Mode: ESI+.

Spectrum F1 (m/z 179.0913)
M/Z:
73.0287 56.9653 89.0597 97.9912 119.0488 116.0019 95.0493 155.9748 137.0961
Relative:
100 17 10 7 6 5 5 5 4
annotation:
[C3H5O2+ (C4H10O3 lost)] - [C4H9O2+ (C3H6O3 lost)] - - - [C6H7O+ (CH8O4 lost)] - -
Which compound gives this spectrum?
Tentative composition C7H15O5+. Confidence 0.63. RT = 2.8 min.
Structure candidates for C7H14O5 [M+H]+, most likely first: 2-[2-(2-hydroxyethoxy)ethoxy]ethyl formate, O=COCCOCCOCCO, p=0.40 | something else, p=0.60

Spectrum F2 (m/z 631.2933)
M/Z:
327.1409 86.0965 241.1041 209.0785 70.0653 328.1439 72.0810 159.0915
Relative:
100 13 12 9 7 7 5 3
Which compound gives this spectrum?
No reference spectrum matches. Formula: undetermined. Low-mass fragments fit 86.0965 C5H12N+, 72.0810 C4H10N+, 70.0653 C4H8N+. RT = 2.8 min

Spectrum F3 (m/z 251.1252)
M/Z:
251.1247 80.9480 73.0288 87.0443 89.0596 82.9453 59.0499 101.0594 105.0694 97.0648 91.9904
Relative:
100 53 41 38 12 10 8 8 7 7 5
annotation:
[precursor] - [C3H5O2+ (C9H15NaO2 lost)] [C4H7O2+ (C8H13NaO2 lost)] [C4H9O2+ (C8H11NaO2 lost)] - [C3H7O+ (C9H13NaO3 lost)] [C5H9O2+ (C7H11NaO2 lost)] [C8H9+ (C4H11NaO4 lost)] [C6H9O+ (C6H11NaO3 lost)] -
What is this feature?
Likely formula C12H20O4 ([M+Na]+, ion C12H20NaO4+). A better scan would help confirm this. Confidence 0.85. RT = 2.8 min

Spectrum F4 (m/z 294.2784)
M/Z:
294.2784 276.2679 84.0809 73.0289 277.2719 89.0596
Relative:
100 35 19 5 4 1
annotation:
[precursor] [C19H34N+ (H2O lost)] [C5H10N+] - - -
What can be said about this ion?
Likely formula C19H35NO ([M+H]+, ion C19H36NO+). Confidence 0.89. RT = 2.8 min.
Structure candidates for C19H35NO [M+H]+, most likely first: 1,1-dicyclohexyl-3-pyrrolidin-1-ylpropan-1-ol, OC(CCN1CCCC1)(C1CCCCC1)C1CCCCC1, p=0.13 | CCC(O)C(C)CCC(C)C=C1CC(C)C2CCCN2C1, p=0.05 | CCCCC(C=C1CN2CCCC2C(C)(O)C1)CCCC, p=0.05 | CCCC(C)CCC(C)C=C1CN2CCCC2C(C)(O)C1 (in silico), p=0.03 | something else, p=0.74

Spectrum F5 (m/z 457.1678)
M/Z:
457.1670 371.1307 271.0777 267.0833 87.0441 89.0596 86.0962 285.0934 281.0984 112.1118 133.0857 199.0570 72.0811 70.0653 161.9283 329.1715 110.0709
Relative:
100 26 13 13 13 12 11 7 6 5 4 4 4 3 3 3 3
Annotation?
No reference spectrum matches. Ranked ion formulas (unconfirmed): C17H25N6O9+, score 0.13. Low-mass fragments fit 112.1118 C7H14N+, 110.0709 C5H8N3+, 89.0596 C4H9O2+, 87.0441 C4H7O2+, 86.0962 C5H12N+, 72.0811 C4H10N+, 70.0653 C4H8N+. Often a marker: 89.0596 (polyethylene glycol unit), 86.0962 (leucine or isoleucine immonium); isomers are possible. RT = 2.8 min

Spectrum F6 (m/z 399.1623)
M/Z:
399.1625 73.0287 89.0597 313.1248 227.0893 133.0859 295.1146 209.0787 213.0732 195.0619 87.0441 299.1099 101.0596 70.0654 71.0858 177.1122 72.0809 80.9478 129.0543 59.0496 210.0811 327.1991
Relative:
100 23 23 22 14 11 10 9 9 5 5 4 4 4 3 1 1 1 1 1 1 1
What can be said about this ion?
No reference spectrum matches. Formula: undetermined. Low-mass fragments fit 133.0859 C6H13O3+, 89.0597 C4H9O2+, 87.0441 C4H7O2+, 73.0287 C3H5O2+, 72.0809 C4H10N+, 71.0858 C5H11+, 70.0654 C4H8N+. Often a marker: 133.0859 (polyethylene glycol unit), 89.0597 (polyethylene glycol unit), 70.0654 (proline immonium); isomers are possible. RT = 2.8 min

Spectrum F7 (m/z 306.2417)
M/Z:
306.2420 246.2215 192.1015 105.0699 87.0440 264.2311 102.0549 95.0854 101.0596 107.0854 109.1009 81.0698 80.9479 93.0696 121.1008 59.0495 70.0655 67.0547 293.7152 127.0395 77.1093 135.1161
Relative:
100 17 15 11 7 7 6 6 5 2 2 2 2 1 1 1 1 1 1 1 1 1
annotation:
[precursor] [C17H28N+ (C2H4O2 lost)] [C11H14NO2+ (C8H18 lost)] [C8H9+] [C4H7O2+] [C17H30NO+ (C2H2O lost)] [C4H8NO2+] [C7H11+] [C5H9O2+] [C8H11+ (C11H21NO2 lost)] [C8H13+ (C11H19NO2 lost)] [C6H9+] - [C7H9+] [C9H13+ (C10H19NO2 lost)] [C3H7O+] [C4H8N+] [C5H7+] - - - [C10H15+ (C9H17NO2 lost)]
Annotation?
Tentative composition C19H32NO2+. Confidence 0.81. RT = 2.9 min

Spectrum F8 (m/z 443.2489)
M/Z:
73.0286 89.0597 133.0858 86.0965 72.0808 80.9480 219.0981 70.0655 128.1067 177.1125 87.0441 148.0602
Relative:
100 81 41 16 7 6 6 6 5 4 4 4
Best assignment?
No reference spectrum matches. Ranked ion formulas (unconfirmed): C20H35N4O7+, score 0.19. Low-mass fragments fit 89.0597 C4H9O2+, 86.0965 C5H12N+, 73.0286 C3H5O2+, 72.0808 C4H10N+, 70.0655 C4H8N+. Often a marker: 89.0597 (polyethylene glycol unit), 86.0965 (leucine or isoleucine immonium); isomers are possible. RT = 2.9 min

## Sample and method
Source given for the study: environmental samples
Instrument: Q Exactive
Preparation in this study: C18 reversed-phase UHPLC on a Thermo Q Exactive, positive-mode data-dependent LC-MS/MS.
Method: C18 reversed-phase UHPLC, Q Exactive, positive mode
Data set: EMP 500 Metabolomics
